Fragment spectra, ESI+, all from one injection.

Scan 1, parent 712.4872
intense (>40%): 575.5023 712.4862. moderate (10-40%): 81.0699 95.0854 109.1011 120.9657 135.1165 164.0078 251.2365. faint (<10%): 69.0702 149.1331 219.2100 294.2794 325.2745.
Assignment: C37H72NNaO8P+; most likely C37H72NO8P as [M+Na]+. No structure assigned. Likely class: Glycerophospholipids. A better scan would help confirm this. (p = 0.90). Eluted at 16.5 min.
Peak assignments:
- 69.0702 = C5H9+
- 81.0699 = C6H9+
- 95.0854 = C7H11+
- 109.1011 = C8H13+
- 135.1165 = C10H15+
- 149.1331 = C11H17+
- 164.0078 = C2H8NNaO4P+
- 251.2365 = C17H31O+
- 294.2794 = C19H36NO+
- 325.2745 = C20H37O3+
- 575.5023 = C35H68NaO4+ (C2H4NO4P lost)
- 712.4862 = precursor

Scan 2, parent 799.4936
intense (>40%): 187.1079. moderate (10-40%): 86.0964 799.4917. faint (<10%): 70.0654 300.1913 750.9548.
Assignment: Small ions: 86.0964 C5H12N+, 70.0654 C4H8N+. Commonly read as 86.0964 (leucine or isoleucine immonium), though other structures fit. No formula scored well. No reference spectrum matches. Eluted at 16.8 min.

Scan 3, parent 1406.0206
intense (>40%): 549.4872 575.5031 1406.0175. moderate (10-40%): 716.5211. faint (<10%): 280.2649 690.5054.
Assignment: Tentative composition C74H148N2NaO16P2+. This ion alone may not settle the call. Some main peaks are unassigned, so the spectrum may be mixed. Eluted at 19.2 min.

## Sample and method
Source: Pseudoalteromonas
Mass spectrometer: impact II
Strain: DL2-H3
Medium: agar
Extract: Wet
Title: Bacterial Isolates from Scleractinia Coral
